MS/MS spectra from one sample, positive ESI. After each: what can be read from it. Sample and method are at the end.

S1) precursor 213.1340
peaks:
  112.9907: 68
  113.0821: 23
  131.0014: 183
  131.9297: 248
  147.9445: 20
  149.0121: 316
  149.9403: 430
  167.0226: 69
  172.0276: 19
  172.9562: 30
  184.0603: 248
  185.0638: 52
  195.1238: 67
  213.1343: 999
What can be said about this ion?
Precursor loses H2O to 195.1238. Fragments with one fitting formula: 113.0821 C4H9N4+. No confident formula. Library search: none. Observed at 2.0 min.

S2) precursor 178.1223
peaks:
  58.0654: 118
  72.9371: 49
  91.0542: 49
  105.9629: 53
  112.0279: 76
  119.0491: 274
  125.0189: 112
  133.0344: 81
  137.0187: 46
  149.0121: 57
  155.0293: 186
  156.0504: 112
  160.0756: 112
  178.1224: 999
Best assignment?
Tentative composition C11H16NO+. Observed at 2.0 min.

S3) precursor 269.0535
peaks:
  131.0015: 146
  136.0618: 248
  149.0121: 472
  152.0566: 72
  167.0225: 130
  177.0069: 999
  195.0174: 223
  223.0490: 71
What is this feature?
Reads as metal adduct ion. This scan alone may not settle the call. Observed at 2.0 min.

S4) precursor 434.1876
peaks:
  70.0652: 72  # C4H8N+
  72.0808: 122  # C4H10N+
  169.0970: 452  # C8H13N2O2+
  201.0692: 256
  235.0569: 83
  257.1972: 71  # C12H25N4O2+
  272.1418: 63  # C12H22N3O2S+
  289.1686: 63  # C12H25N4O2S+
  306.1306: 134  # C12H24N3O2S2+
  323.1564: 279  # C12H27N4O2S2+
  374.1666: 130  # C15H28N5O2S2+ (C2H4O2 lost)
  392.1786: 126  # C15H30N5O3S2+ (C2H2O lost)
  416.1785: 161  # C17H30N5O3S2+ (H2O lost)
  434.1882: 999  # C17H32N5O4S2+ precursor
What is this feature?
Ion C17H32N5O4S2+, likely [M+H]+ of C17H31N5O4S2; structure open. This scan alone may not settle the call. Observed at 2.0 min.

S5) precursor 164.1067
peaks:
  82.0137: 41
  100.0242: 242
  105.0334: 132  # C7H5O+ (C3H9N lost)
  118.0347: 72
  121.0647: 51  # C8H9O+ (C2H5N lost)
  121.9578: 50
  123.0404: 29
  123.9547: 136
  145.0076: 31
  147.0803: 664  # C10H11O+ (NH3 lost)
  164.1069: 999  # C10H14NO+ precursor
Annotation?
Tentative composition C10H14NO+. Observed at 2.0 min.

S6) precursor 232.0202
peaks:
  103.0322: 35  # C3H7N2S+
  127.0323: 41  # C5H7N2S+
  140.0706: 21  # C7H10NO2+ (N2S2 lost)
  146.9939: 21  # C5H7OS2+ (C2H3N3O lost)
  149.0121: 20
  162.9889: 75  # C5H7O2S2+ (C2H3N3 lost)
  173.0382: 43  # C6H9N2O2S+ (CHNS lost)
  186.0153: 460  # C6H8N3S2+ (CH2O2 lost)
  186.0756: 36
  190.9837: 42
  201.0040: 37
  213.0009: 22
  232.0206: 999  # C7H10N3O2S2+ precursor
What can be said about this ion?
Tentative composition C7H10N3O2S2+. This spectrum alone may not be enough to confirm it. Observed at 2.0 min.

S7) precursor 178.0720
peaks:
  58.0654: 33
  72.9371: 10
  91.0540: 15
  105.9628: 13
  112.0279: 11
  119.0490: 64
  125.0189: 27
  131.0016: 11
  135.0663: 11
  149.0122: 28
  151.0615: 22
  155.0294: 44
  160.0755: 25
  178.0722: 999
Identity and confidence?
Precursor loses HCN to 151.0615, HNCO to 135.0663. Fragments with one fitting formula: 151.0615 C6H7N4O+, 135.0663 C6H7N4+, 58.0654 C3H8N+. No confident formula. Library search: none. Observed at 2.1 min.

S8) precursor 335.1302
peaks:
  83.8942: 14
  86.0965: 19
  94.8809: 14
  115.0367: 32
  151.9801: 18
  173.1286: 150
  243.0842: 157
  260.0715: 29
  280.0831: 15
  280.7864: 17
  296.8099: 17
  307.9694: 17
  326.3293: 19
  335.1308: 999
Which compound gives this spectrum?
Fragments with one fitting formula: 86.0965 C5H12N+. No confident formula. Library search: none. Observed at 2.1 min.

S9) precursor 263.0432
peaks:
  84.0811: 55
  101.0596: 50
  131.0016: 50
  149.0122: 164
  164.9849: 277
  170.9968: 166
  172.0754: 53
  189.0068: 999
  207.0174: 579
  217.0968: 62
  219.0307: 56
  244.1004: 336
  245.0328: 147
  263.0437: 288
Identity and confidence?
Precursor loses H2O to 245.0328. Fragments with one fitting formula: 84.0811 C5H10N+. No confident formula. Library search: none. Observed at 2.1 min.

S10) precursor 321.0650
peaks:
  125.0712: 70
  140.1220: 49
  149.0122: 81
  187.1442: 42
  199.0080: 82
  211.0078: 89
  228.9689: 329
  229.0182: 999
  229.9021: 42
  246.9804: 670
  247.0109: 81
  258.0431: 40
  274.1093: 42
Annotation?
Reads as iron adduct ion (FeC15H18N2ONa+). This scan alone may not settle the call. Observed at 2.1 min.

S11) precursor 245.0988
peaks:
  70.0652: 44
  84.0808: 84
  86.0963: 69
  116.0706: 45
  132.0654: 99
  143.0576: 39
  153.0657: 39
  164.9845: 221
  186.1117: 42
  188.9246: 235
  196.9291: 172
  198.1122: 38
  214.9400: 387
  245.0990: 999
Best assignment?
Fragments with one fitting formula: 153.0657 C7H9N2O2+, 86.0963 C5H12N+. No confident formula. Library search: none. Observed at 2.1 min.

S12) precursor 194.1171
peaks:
  58.0654: 114  # C3H8N+
  107.9598: 38
  108.9609: 28
  109.9585: 49
  111.9682: 26
  131.0015: 39
  135.0439: 297  # C8H7O2+ (C3H9N lost)
  148.9899: 14
  149.0121: 39
  153.9481: 17
  164.9843: 59
  165.0646: 14
  165.9866: 21
  194.1175: 999  # C11H16NO2+ precursor
What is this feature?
Tentative composition C11H16NO2+. Observed at 2.1 min.
Structure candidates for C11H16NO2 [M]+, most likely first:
- (4-carboxyphenyl)methyl-trimethylazanium, C[N+](C)(C)Cc1ccc(C(=O)O)cc1 (0.30)
- (3-carboxyphenyl)methyl-trimethylazanium, C[N+](C)(C)Cc1cccc(C(=O)O)c1 (0.20)
- none of these (0.50)

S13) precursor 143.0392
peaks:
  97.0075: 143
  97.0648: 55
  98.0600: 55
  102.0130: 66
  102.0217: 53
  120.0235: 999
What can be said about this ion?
Fragments with one fitting formula: 98.0600 C5H8NO+, 97.0648 C6H9O+. No confident formula. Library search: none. Observed at 2.1 min.

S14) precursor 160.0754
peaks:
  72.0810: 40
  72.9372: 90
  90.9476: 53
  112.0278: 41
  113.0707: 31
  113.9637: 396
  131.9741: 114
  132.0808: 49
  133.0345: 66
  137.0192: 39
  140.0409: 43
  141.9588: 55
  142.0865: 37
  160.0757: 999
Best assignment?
Tentative composition C10H10NO+. This scan alone may not settle the call. Observed at 2.1 min.

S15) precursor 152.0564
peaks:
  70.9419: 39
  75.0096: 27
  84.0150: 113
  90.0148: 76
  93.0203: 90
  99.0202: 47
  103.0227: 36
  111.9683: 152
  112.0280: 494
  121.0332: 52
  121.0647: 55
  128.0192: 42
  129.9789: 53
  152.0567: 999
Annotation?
Tentative composition C5H6N5O+. This spectrum alone may not be enough to confirm it. Observed at 2.1 min.

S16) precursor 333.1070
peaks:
  81.0335: 81  # C5H5O+
  136.0618: 566
  137.0658: 59
  150.0551: 61  # C8H8NO2+
  214.0861: 79  # C13H12NO2+
  228.1016: 169  # C14H14NO2+
  243.1122: 87  # C14H15N2O2+ (C2H2O4 lost)
  245.1285: 53  # C14H17N2O2+ (C2O4 lost)
  260.0918: 67  # C14H14NO4+ (C2H3NO2 lost)
  271.1078: 63  # C15H15N2O3+ (CH2O3 lost)
  272.0910: 68  # C15H14NO4+ (CH3NO2 lost)
  287.1020: 185  # C15H15N2O4+ (CH2O2 lost)
  289.1180: 212  # C15H17N2O4+ (CO2 lost)
  333.1076: 999  # C16H17N2O6+ precursor
Best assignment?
Tentative composition C16H17N2O6+. Observed at 2.1 min.

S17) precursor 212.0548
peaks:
  101.0597: 63
  112.0393: 103  # C5H6NO2+
  129.9343: 39
  146.9738: 410
  147.9447: 67
  149.0122: 45
  164.9845: 114
  166.0499: 49  # C8H8NO3+ (CH2O2 lost)
  166.0863: 80
  169.9898: 415
  170.9933: 44
  184.0603: 932  # C8H10NO4+ (CO lost)
  212.0551: 999  # C9H10NO5+ precursor
Best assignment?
Tentative composition C9H10NO5+. This spectrum alone may not be enough to confirm it. Observed at 2.2 min.
Structure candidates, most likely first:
- Betalamic acid, O=CC=C1C=C(C(=O)O)NC(C(=O)O)C1 as [M+H]+ (0.22)
- O=C(O)C(=O)C=CC1=CNC(C(=O)O)C1 as [M+H]+ (0.12)
- 5-(L-alanin-3-yl)-2-hydroxy-cis,cis-muconate 6-semialdehyde, NC(CC(C=O)=CC=C(O)C(=O)O)C(=O)O as [M+H-H2O]+ (0.04)
- none of these (0.62)

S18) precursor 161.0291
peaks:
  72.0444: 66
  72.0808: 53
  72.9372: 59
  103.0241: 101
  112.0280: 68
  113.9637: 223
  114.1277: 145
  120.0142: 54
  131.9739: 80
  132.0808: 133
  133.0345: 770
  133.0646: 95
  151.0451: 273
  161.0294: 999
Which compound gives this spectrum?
Precursor loses CO to 133.0345. No confident formula. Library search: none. Observed at 2.2 min.

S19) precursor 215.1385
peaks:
  70.0652: 76  # C4H8N+
  72.0808: 440  # C4H10N+
  116.0706: 999  # C5H10NO2+ (C5H9NO lost)
  131.9297: 111
  133.9268: 67
  149.9403: 167
  151.9374: 110
  215.1396: 118  # C10H19N2O3+ precursor
Identity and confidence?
Likely Valylproline, CC(C)C(N)C(=O)N1CCCC1C(=O)O or a close isomer (C10H18N2O3, [M+H]+). Class: Carboxylic acids and derivatives. Observed at 2.2 min.
Structure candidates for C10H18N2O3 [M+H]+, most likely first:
- Valylproline, CC(C)C(N)C(=O)N1CCCC1C(=O)O (0.74)
- none of these (0.26)

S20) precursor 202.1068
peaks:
  110.0964: 89  # C7H12N+ (C2H4O4 lost)
  133.0345: 50
  156.1020: 999  # C8H14NO2+ (CH2O2 lost)
  161.0294: 352
  184.0971: 51  # C9H14NO3+ (H2O lost)
  202.1072: 219  # C9H16NO4+ precursor
What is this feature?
Ion C9H16NO4+, likely [M+H]+ of C9H15NO4; structure open. Observed at 2.2 min.

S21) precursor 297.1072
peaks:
  80.0495: 30  # C5H6N+
  87.0440: 105  # C4H7O2+
  96.0807: 30  # C6H10N+
  106.0650: 58  # C7H8N+
  124.0394: 27  # C6H6NO2+
  149.0122: 37
  150.0549: 110  # C8H8NO2+
  205.0977: 26  # C11H13N2O2+ (C2H4O4 lost)
  207.1118: 26  # C11H15N2O2+ (C2H2O4 lost)
  209.1286: 29  # C11H17N2O2+ (C2O4 lost)
  251.1019: 71  # C12H15N2O4+ (CH2O2 lost)
  253.1181: 147  # C12H17N2O4+ (CO2 lost)
  279.0974: 18  # C13H15N2O5+ (H2O lost)
  297.1078: 999  # C13H17N2O6+ precursor
Annotation?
[M+H]+ of C13H16N2O6; best candidate, uncertain: O=C(O)CCCN=CC=C1C=C(C(=O)O)NC(C(=O)O)C1. Class: Carboxylic acids and derivatives. Observed at 2.2 min.
Structure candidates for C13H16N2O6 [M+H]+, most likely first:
- O=C(O)CCCN=CC=C1C=C(C(=O)O)NC(C(=O)O)C1 (0.67)
- O=C(O)CCC(N=CC=C1C=C(C(=O)O)NCC1)C(=O)O (0.05)
- CCC(N=CC=C1C=C(C(=O)O)NC(C(=O)O)C1)C(=O)O (in silico) (0.03)
- none of these (0.25)

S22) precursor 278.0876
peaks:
  138.0552: 85  # C7H8NO2+
  139.0582: 87
  160.0966: 59
  172.0967: 62
  190.1075: 122
  204.0875: 83  # C9H10N5O+ (C2H2O3 lost)
  232.0827: 796  # C10H10N5O2+ (CH2O2 lost)
  232.1173: 125
  235.1691: 63
  236.1125: 379
  249.0867: 55
  260.0773: 999  # C11H10N5O3+ (H2O lost)
  261.0831: 51
  278.0879: 695  # C11H12N5O4+ precursor
Annotation?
Tentative composition C11H12N5O4+. Observed at 2.2 min.

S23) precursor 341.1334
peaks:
  80.0495: 14  # C5H6N+
  84.0809: 27  # C5H10N+
  85.0648: 57  # C5H9O+
  96.0805: 14  # C6H10N+
  106.0650: 35  # C7H8N+
  124.0394: 11  # C6H6NO2+
  136.0757: 14  # C8H10NO+
  150.0547: 32  # C8H8NO2+
  207.1492: 29  # C12H19N2O+
  251.1388: 138  # C13H19N2O3+ (C2H2O4 lost)
  280.1174: 11  # C14H18NO5+ (CH3NO2 lost)
  295.1285: 246  # C14H19N2O5+ (CH2O2 lost)
  297.1440: 131  # C14H21N2O5+ (CO2 lost)
  341.1340: 999  # C15H21N2O7+ precursor
Which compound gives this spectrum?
Ion C15H21N2O7+, likely [M+H]+ of C15H20N2O7; structure open. Observed at 2.2 min.

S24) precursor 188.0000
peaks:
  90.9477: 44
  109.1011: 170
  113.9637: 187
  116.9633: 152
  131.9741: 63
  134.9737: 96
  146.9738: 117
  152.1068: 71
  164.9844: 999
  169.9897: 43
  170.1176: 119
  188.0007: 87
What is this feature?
Reads as inorganic or metal-containing ion. Observed at 2.3 min.

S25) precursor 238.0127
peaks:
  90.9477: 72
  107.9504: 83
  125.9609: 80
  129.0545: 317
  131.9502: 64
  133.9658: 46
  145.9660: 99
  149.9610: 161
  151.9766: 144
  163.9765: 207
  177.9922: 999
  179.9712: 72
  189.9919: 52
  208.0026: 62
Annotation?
Reads as inorganic or metal-containing ion. Observed at 2.3 min.

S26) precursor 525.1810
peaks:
  120.0444: 999  # C7H6NO+
  168.0654: 54  # C8H10NO3+
  196.0602: 55  # C9H10NO4+
  214.0704: 100  # C9H12NO5+
  241.0817: 107  # C10H13N2O5+
  259.0907: 49
Which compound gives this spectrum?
[M+H]+ of C22H28N4O11; best candidate, uncertain: Nc1ccc(C(=O)NC(CCC(=O)NC(CCC(=O)NC(CCC(=O)O)C(=O)O)C(=O)O)C(=O)O)cc1. Class: Carboxylic acids and derivatives. Observed at 2.3 min.
Structure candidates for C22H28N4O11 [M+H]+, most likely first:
- Nc1ccc(C(=O)NC(CCC(=O)NC(CCC(=O)NC(CCC(=O)O)C(=O)O)C(=O)O)C(=O)O)cc1 (0.70)
- none of these (0.30)

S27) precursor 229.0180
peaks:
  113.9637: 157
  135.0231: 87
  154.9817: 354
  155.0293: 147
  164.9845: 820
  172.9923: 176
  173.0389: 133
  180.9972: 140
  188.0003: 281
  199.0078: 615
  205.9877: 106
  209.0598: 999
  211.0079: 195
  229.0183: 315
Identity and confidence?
Reads as iron adduct ion (FeC5H17O4S+). This scan alone may not settle the call. Observed at 2.3 min.

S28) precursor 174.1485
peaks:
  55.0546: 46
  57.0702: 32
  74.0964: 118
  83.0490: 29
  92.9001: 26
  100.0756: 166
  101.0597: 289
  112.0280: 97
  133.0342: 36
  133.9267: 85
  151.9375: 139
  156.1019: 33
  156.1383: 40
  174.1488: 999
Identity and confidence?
Precursor loses H2O to 156.1383. Fragments with one fitting formula: 156.1383 C9H18NO+, 101.0597 C5H9O2+, 100.0756 C5H10NO+, 74.0964 C4H12N+, 57.0702 C4H9+, 55.0546 C4H7+. No confident formula. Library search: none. Observed at 2.3 min.

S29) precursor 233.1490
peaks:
  56.0498: 70  # C3H6N+
  74.0600: 999  # C3H8NO+
  86.0964: 181  # C5H12N+
  101.0709: 56  # C4H9N2O+
  132.1019: 352  # C6H14NO2+
  151.9766: 53
  164.9846: 70
  187.1440: 320  # C9H19N2O2+ (CH2O2 lost)
  192.9795: 52
  215.1387: 41  # C10H19N2O3+ (H2O lost)
  233.1492: 76  # C10H21N2O4+ precursor
What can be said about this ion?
Ion C10H21N2O4+, likely [M+H]+ of C10H20N2O4; structure open. Class: Carboxylic acids and derivatives. Observed at 2.3 min.
Structure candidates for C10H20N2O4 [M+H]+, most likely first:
- Threonylleucine, CC(C)CC(NC(=O)C(N)C(C)O)C(=O)O (0.30)
- Thr-Ile, CCC(C)C(NC(=O)C(N)C(C)O)C(=O)O (0.10)
- none of these (0.60)

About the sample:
Organism or sample type: Pan troglodytes
Acquired on: Q Exactive
Method: LC-MS/MS, Q Exactive, DDA
Extract: 50% methanol
Material: feces
Dataset: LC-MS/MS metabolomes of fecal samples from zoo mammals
Tags: Feces
Accession: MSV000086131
